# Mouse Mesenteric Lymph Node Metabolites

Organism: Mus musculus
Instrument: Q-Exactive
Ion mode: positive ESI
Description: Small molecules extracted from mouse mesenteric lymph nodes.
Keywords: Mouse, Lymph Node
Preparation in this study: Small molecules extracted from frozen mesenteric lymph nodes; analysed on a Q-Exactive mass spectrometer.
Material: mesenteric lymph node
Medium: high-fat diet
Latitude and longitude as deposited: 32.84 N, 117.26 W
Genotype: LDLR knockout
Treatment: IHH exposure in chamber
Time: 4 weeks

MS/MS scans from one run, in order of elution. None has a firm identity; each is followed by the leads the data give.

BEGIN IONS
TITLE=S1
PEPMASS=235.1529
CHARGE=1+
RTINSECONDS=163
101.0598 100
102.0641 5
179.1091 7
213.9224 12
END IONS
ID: Best ion formula, uncertain: C11H23O5+. This spectrum alone may not be enough to confirm it. (p = 0.80).
Annotated peaks: m/z 101.0598 C5H9O2+

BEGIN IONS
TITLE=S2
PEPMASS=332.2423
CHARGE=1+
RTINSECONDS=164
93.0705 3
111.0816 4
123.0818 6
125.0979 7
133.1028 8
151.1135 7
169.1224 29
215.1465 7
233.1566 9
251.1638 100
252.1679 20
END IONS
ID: Ranked ion formulas (unconfirmed): C17H34NO5+ 0.34.

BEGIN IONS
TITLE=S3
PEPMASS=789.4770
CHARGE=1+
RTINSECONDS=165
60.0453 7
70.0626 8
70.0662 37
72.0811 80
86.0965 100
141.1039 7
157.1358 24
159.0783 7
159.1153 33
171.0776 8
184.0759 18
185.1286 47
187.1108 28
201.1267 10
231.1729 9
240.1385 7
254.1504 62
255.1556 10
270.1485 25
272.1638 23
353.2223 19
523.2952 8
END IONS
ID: Tentatively CC(C)CC(N)C(=O)NC(C)C(=O)NC(CO)C(=O)NC(C(=O)NC(CO)C(=O)NC(C(=O)NC(C(=O)NC(CC(C)C)C(=O)O)C(C)C)C(C)O)C(C)C or a related isomer (C35H64N8O12, [M+H]+). (p = 0.54).
Structure candidates for C35H64N8O12 [M+H]+, most likely first: CC(C)CC(N)C(=O)NC(C)C(=O)NC(CO)C(=O)NC(C(=O)NC(CO)C(=O)NC(C(=O)NC(C(=O)NC(CC(C)C)C(=O)O)C(C)C)C(C)O)C(C)C 0.54; other 0.46
Annotated peaks: m/z 270.1485 C17H20NO2+; m/z 254.1504 C12H20N3O3+; m/z 240.1385 C16H18NO+; m/z 201.1267 C14H17O+; m/z 185.1286 C9H17N2O2+; m/z 184.0759 C12H10NO+; m/z 171.0776 C7H11N2O3+; m/z 86.0965 C5H12N+; m/z 72.0811 C4H10N+; m/z 70.0662 C4H8N+; m/z 60.0453 C2H6NO+

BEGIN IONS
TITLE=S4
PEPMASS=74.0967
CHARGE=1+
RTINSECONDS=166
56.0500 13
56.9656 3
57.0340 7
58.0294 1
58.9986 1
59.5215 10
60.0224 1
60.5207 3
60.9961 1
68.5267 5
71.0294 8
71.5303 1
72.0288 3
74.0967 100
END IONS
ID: Best ion formula, uncertain: C4H12N+. Possibly formed in the source.

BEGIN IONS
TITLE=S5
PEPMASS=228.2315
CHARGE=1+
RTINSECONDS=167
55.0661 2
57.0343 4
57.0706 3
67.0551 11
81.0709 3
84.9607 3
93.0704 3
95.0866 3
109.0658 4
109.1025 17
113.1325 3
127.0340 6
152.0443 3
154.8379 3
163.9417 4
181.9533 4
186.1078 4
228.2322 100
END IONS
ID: Best ion formula, uncertain: C14H30NO+.

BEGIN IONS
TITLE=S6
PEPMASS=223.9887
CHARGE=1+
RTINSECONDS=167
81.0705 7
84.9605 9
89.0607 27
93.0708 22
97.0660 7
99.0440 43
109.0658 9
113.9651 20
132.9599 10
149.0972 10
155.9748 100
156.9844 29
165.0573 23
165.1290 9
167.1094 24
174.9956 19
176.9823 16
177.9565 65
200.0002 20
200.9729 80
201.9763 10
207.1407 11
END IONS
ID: Reads as inorganic or metal-containing ion. (p = 0.80)

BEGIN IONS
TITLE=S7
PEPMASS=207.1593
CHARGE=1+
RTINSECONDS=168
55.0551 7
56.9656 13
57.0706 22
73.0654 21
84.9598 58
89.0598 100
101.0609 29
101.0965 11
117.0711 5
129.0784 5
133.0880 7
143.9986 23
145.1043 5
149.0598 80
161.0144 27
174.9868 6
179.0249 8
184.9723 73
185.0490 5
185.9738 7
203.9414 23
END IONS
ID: Ion formula C10H23O4+; adduct and structure open. This scan alone may not settle the call. Some main peaks are unassigned, so the spectrum may be mixed.

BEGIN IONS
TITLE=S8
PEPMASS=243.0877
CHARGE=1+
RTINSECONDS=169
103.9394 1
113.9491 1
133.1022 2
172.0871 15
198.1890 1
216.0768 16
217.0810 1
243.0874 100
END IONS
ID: Likely lumichrome, Cc1cc2nc3[nH]c(=O)[nH]c(=O)c3nc2cc1C (C12H10N4O2, [M+H]+). Likely class: Pteridines and derivatives. (p = 0.86).
Structure candidates for C12H10N4O2 [M+H]+, most likely first: lumichrome, Cc1cc2nc3[nH]c(=O)[nH]c(=O)c3nc2cc1C 0.86; other 0.14
Annotated peaks: m/z 243.0874 C12H11N4O2+ (precursor); m/z 216.0768 C11H10N3O2+ loss of HCN; m/z 172.0871 C10H10N3+ loss of C2HNO2

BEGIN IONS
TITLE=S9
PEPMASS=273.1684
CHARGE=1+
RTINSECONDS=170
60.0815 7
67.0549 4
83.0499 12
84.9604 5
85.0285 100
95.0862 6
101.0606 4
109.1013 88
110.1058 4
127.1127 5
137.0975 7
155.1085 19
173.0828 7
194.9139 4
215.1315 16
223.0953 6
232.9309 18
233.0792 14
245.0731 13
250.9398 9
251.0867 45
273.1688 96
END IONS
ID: Fragments with one fitting formula: 109.1013 C8H13+, 95.0862 C7H11+, 85.0285 C4H5O2+, 60.0815 C3H10N+.

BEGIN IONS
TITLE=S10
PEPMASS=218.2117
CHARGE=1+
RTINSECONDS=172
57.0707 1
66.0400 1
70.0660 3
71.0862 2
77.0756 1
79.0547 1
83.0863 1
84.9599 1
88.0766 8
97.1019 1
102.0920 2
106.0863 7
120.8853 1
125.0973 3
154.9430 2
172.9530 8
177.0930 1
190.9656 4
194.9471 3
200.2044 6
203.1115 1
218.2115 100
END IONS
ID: Ion formula C12H28NO2+; adduct and structure open.

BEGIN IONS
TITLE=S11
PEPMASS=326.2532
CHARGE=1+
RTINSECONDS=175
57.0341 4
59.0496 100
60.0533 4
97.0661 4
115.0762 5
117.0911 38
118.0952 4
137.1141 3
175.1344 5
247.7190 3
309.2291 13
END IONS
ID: Likely PPG (5), CC(O)COC(C)COC(C)COC(C)COC(C)CO (C15H32O6, [M+NH4]+). Likely class: Organooxygen compounds. (p = 0.70).
Structure candidates for C15H32O6 [M+NH4]+, most likely first: PPG (5), CC(O)COC(C)COC(C)COC(C)COC(C)CO 0.70; OCCCOCCCOCCCOCCCOCCCO 0.09; CC(O)COCC(C)OC(C)COCC(C)OC(C)CO 0.03; other 0.18
Annotated peaks: m/z 309.2291 C15H33O6+ loss of NH3; m/z 117.0911 C6H13O2+; m/z 115.0762 C6H11O2+; m/z 59.0496 C3H7O+; m/z 57.0341 C3H5O+

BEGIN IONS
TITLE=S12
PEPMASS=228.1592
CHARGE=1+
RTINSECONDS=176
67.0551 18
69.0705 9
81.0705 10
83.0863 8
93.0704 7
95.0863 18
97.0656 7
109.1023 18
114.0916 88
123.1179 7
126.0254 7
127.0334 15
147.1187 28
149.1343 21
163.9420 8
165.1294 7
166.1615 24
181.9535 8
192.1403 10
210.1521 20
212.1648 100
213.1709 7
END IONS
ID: Ion formula C12H22NO3+; adduct and structure open.

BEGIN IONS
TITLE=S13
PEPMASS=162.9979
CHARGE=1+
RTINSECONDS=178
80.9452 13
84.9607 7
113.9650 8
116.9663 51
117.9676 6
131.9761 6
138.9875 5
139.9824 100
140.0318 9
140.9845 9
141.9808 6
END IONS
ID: Reads as inorganic or metal-containing ion. (p = 0.80)

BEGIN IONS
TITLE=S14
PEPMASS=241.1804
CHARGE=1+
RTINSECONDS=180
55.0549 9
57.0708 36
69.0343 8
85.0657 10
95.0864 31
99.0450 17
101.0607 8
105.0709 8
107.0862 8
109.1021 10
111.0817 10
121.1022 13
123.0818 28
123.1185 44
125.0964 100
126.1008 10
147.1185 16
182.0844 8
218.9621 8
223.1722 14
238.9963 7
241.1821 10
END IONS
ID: Likely formula C14H24O3 ([M+H]+, ion C14H25O3+). (p = 0.85).
Annotated peaks: m/z 241.1821 C14H25O3+ (precursor); m/z 125.0964 C8H13O+; m/z 121.1022 C9H13+; m/z 109.1021 C8H13+; m/z 107.0862 C8H11+; m/z 105.0709 C8H9+; m/z 101.0607 C5H9O2+; m/z 99.0450 C5H7O2+; m/z 95.0864 C7H11+; m/z 85.0657 C5H9O+; m/z 69.0343 C4H5O+; m/z 57.0708 C4H9+; m/z 55.0549 C4H7+

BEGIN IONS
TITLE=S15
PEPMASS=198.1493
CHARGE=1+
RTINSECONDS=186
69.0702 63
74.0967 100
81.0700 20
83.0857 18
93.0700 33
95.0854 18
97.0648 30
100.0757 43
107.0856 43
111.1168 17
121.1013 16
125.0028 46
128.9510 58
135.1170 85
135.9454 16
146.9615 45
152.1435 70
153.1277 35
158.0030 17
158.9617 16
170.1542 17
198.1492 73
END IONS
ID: Best ion formula, uncertain: C11H20NO2+. (p = 0.72).
Annotated peaks: m/z 198.1492 C11H20NO2+ (precursor); m/z 170.1542 C10H20NO+ loss of CO; m/z 153.1277 C10H17O+ loss of CH3NO; m/z 152.1435 C10H18N+ loss of CH2O2; m/z 135.1170 C10H15+ loss of CH5NO2; m/z 121.1013 C9H13+ loss of C2H7NO2; m/z 111.1168 C8H15+ loss of C3H5NO2; m/z 107.0856 C8H11+ loss of C3H9NO2; m/z 100.0757 C5H10NO+ loss of C6H10O; m/z 97.0648 C6H9O+; m/z 95.0854 C7H11+; m/z 93.0700 C7H9+; m/z 83.0857 C6H11+; m/z 81.0700 C6H9+; m/z 74.0967 C4H12N+; m/z 69.0702 C5H9+

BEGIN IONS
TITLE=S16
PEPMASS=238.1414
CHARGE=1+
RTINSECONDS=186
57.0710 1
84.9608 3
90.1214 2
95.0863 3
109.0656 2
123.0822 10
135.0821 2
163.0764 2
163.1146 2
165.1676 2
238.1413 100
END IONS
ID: Best ion formula, uncertain: C11H21NNaO3+. This scan alone may not settle the call.

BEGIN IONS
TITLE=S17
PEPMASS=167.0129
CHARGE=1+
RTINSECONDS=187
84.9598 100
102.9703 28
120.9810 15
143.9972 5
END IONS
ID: Reads as inorganic or metal-containing ion. (p = 0.80)

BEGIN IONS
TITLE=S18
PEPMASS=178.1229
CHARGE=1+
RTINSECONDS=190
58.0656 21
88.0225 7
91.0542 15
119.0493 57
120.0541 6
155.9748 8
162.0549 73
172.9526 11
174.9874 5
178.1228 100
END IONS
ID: Likely formula C11H15NO ([M+H]+, ion C11H16NO+).

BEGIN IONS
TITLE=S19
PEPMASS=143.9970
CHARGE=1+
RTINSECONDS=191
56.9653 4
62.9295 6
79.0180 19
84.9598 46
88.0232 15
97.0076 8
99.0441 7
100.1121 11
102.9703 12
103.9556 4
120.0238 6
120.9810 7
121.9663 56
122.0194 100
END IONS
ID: Reads as inorganic or metal-containing ion. This scan alone may not settle the call. (p = 0.78)

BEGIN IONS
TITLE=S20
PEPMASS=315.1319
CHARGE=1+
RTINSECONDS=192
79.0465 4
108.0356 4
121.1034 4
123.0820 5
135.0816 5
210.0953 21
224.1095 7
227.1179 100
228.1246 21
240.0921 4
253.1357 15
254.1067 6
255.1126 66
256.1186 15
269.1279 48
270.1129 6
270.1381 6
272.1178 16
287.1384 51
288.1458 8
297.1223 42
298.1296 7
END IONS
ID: Likely formula C17H18N2O4 ([M+H]+, ion C17H19N2O4+). (p = 0.79).
Structure candidates for C17H18N2O4 [M+H]+, most likely first: C=CC1=C(C)C(=O)NC1=Cc1[nH]c(C=O)c(CCC(=O)O)c1C 0.27; C=CC1=C(C)C(=Cc2[nH]c(C=O)c(CCC(=O)O)c2C)NC1=O 0.06; other 0.67
Annotated peaks: m/z 297.1223 C17H17N2O3+ loss of H2O; m/z 287.1384 C16H19N2O3+ loss of CO; m/z 270.1129 C16H16NO3+ loss of CH3NO; m/z 269.1279 C16H17N2O2+ loss of CH2O2; m/z 255.1126 C15H15N2O2+ loss of C2H4O2; m/z 227.1179 C14H15N2O+ loss of C3H4O3; m/z 135.0816 C9H11O+

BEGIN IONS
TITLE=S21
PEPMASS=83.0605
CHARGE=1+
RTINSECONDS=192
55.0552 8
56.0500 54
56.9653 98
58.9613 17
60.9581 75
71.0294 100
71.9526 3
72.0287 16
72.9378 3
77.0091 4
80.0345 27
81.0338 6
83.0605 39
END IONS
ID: Best ion formula, uncertain: C4H7N2+. This spectrum alone may not be enough to confirm it. Some main peaks are unassigned, so the spectrum may be mixed.

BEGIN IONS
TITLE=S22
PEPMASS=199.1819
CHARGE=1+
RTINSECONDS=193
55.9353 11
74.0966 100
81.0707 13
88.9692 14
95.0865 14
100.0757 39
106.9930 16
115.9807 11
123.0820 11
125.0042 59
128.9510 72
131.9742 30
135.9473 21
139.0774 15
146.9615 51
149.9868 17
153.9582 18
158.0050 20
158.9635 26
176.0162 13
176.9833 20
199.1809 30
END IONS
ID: Likely formula C11H22N2O ([M+H]+, ion C11H23N2O+). Some main peaks are unassigned, so the spectrum may be mixed.
